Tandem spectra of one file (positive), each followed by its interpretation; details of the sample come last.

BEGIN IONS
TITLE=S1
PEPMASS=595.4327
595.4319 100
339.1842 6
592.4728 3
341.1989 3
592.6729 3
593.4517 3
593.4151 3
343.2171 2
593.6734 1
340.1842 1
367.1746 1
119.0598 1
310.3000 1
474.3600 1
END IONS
By mass alone: 119.0598 C7H7N2+. Retention 10.0 min.

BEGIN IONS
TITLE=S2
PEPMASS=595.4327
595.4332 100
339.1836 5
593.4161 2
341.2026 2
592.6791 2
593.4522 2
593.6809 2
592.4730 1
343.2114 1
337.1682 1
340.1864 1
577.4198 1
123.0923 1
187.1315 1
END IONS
Precursor loses H2O to 577.4198. Retention 10.1 min.

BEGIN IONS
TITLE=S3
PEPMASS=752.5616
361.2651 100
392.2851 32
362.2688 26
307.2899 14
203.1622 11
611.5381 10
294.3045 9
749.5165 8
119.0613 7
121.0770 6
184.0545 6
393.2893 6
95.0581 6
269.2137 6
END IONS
Best ion formula, uncertain: C43H79NO7P+. This scan alone may not settle the call. Estimated probability 0.81. Retention 10.1 min.
Peak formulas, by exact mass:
611.5381 C41H71O3+ loss of C2H8NO4P

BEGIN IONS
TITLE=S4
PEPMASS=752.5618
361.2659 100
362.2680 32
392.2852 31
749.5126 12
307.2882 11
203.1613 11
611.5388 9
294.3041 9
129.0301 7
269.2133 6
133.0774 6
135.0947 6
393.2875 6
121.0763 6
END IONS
Best ion formula, uncertain: C43H79NO7P+. This scan alone may not settle the call. Estimated probability 0.81. Retention 10.1 min.
Peak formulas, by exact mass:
611.5388 C41H71O3+ loss of C2H8NO4P

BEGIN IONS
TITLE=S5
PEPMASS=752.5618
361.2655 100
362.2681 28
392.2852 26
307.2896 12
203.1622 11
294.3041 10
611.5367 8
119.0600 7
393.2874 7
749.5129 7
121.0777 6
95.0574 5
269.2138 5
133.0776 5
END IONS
Best ion formula, uncertain: C43H79NO7P+. This scan alone may not settle the call. Estimated probability 0.81. Retention 10.1 min.

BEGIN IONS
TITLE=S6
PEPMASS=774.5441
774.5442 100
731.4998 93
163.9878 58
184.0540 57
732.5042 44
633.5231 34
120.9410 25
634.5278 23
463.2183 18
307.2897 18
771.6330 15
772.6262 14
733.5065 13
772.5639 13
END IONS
A weak lead: PE O-38:5, C43H78NO7P, [M+Na]+. Another ion of the same compound would help confirm this. Estimated probability 0.62. Retention 10.1 min.
Peak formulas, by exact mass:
634.5278 C37H74NNaO3P+ loss of C6H4O4
731.4998 C41H73NaO7P+ loss of C2H5N
774.5442 C43H78NNaO7P+ (precursor)

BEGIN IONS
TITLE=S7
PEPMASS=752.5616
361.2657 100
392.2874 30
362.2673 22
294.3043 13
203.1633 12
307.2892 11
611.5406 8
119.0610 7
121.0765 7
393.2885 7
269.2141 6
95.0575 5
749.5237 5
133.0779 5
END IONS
Best ion formula, uncertain: C43H79NO7P+. This scan alone may not settle the call. Estimated probability 0.82. Retention 10.2 min.
Peak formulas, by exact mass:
203.1633 C11H23O3+
611.5406 C41H71O3+ loss of C2H8NO4P

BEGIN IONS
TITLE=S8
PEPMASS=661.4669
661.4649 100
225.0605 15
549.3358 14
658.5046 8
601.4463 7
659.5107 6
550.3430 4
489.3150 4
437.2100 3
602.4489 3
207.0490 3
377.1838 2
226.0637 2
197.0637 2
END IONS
Best ion formula, uncertain: C37H66NaO8+. Retention 10.2 min.

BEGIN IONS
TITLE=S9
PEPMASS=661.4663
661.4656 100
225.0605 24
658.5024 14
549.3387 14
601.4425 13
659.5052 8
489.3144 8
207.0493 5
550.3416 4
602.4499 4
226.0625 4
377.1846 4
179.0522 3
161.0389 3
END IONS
Best ion formula, uncertain: C37H66NaO8+. Estimated probability 0.59. Retention 10.2 min.
Peak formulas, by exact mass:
207.0493 C7H11O7+
225.0605 C7H13O8+
549.3387 C29H50NaO8+ loss of C8H16
601.4425 C35H62NaO6+ loss of C2H4O2
602.4499 C35H63NaO6+•
661.4656 C37H66NaO8+ (precursor)

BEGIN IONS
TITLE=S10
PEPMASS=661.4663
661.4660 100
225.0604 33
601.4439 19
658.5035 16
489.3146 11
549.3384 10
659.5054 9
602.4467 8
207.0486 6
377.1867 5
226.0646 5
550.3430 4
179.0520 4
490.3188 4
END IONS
Best ion formula, uncertain: C37H66NaO8+. Retention 10.2 min.

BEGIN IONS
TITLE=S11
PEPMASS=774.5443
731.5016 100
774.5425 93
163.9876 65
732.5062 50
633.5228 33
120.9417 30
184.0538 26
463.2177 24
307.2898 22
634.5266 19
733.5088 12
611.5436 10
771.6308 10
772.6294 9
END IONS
Best ion formula, uncertain: C43H78NNaO7P+. Another ion of the same compound would help confirm this. Retention 10.2 min.

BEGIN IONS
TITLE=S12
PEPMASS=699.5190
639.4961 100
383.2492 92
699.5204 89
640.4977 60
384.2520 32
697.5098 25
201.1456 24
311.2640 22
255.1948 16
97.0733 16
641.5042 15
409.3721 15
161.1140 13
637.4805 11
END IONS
Precursor loses C2H4O2 to 639.4961. Retention 10.3 min.

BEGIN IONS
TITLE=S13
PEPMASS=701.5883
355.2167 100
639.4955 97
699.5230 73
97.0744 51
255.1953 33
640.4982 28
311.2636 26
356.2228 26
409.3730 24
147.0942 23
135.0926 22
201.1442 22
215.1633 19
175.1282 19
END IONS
Not annotated. Retention 10.5 min.

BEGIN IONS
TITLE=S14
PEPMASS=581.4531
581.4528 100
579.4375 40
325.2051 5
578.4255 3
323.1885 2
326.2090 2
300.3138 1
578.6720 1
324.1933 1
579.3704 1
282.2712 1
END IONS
Formula candidates: C33H61N2O6+ (45% of fragment height). Retention 10.5 min.

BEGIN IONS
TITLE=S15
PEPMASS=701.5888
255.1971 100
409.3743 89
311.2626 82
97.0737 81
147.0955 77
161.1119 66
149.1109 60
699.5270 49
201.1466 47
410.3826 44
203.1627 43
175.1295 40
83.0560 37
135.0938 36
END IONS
Unassigned. Retention 10.5 min.

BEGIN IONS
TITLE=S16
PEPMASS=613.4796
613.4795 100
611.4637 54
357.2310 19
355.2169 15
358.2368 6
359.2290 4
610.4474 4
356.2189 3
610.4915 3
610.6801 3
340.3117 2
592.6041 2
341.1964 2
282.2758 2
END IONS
Formula candidates: C34H65N2O7+ (36% of fragment height). Retention 10.6 min.

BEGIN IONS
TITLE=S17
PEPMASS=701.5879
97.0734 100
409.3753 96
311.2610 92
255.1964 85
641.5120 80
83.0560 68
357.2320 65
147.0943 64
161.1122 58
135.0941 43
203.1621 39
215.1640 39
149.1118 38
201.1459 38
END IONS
No annotation. Retention 10.6 min.

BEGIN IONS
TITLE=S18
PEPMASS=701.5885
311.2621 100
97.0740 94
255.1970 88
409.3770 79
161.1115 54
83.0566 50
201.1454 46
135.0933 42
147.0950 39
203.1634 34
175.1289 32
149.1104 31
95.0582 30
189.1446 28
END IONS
No annotation. Retention 10.7 min.

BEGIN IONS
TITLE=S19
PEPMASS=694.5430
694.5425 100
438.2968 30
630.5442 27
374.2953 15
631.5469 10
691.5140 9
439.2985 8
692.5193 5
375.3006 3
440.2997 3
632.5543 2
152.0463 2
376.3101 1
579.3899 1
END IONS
Reads as inorganic or metal-containing ion. This scan alone may not settle the call. Estimated probability 0.75. Retention 10.7 min.

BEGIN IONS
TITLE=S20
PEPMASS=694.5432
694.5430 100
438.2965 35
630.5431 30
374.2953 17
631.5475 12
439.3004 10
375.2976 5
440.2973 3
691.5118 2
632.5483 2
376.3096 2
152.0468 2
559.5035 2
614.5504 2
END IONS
Reads as inorganic or metal-containing ion. This scan alone may not settle the call. Estimated probability 0.77. Retention 10.7 min.

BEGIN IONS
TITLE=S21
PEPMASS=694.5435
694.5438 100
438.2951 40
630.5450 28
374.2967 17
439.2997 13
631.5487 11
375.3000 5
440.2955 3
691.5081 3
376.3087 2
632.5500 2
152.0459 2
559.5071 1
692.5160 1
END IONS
Reads as inorganic or metal-containing ion. This scan alone may not settle the call. Estimated probability 0.76. Retention 10.8 min.

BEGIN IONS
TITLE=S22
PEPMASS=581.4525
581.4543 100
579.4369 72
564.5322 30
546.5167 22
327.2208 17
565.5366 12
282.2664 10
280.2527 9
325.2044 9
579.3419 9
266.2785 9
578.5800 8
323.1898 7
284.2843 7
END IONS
No annotation. Retention 10.8 min.

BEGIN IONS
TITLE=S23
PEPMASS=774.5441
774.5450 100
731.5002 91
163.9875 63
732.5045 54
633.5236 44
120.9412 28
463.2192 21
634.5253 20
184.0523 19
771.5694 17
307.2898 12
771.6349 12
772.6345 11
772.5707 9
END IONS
Precursor loses C2H8NO4P to 633.5236. Retention 10.9 min.

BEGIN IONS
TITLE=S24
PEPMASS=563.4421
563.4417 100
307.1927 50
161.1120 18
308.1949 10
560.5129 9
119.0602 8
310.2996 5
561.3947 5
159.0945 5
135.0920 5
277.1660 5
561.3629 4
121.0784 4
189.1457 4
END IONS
By mass alone: 135.0920 C8H11N2+, 119.0602 C7H7N2+. Retention 10.9 min.

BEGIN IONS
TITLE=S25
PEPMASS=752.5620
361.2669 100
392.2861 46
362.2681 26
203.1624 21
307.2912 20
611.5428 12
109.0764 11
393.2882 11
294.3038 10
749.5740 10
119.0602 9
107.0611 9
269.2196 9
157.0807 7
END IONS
Precursor loses C2H8NO4P to 611.5428. By mass alone: 119.0602 C7H7N2+, 109.0764 C6H9N2+. Retention 10.9 min.

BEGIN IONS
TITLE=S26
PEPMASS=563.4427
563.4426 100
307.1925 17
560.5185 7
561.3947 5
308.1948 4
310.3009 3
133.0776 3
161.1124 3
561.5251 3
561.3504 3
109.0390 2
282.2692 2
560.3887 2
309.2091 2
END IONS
No annotation. Retention 11.0 min.

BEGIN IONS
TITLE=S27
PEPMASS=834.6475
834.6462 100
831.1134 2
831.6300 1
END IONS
Best ion formula, uncertain: C47H89NNaO9+. Another ion of the same compound would help confirm this. Retention 11.2 min.

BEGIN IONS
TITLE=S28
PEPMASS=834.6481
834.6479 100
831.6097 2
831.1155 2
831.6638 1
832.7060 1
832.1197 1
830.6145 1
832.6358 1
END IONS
Best ion formula, uncertain: C47H89NNaO9+. Another ion of the same compound would help confirm this. Retention 11.2 min.

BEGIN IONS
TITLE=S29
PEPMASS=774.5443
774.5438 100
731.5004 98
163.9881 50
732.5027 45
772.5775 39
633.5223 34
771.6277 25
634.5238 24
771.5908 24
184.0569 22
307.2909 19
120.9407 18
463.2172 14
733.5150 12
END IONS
Precursor loses C2H8NO4P to 633.5223. Retention 11.4 min.

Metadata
Sample origin: Sarcophyton glaucum
MS platform: maXis
Sample: extract: dichloromethane-methanol (1:1); method: C18 reverse phase, ESI positive, maXis; genotype: clade F; latitude and longitude as deposited: 7.26 N, 134.52 E; material: soft coral tissue, dried
Title: Sarcophyton coral samples from Palau
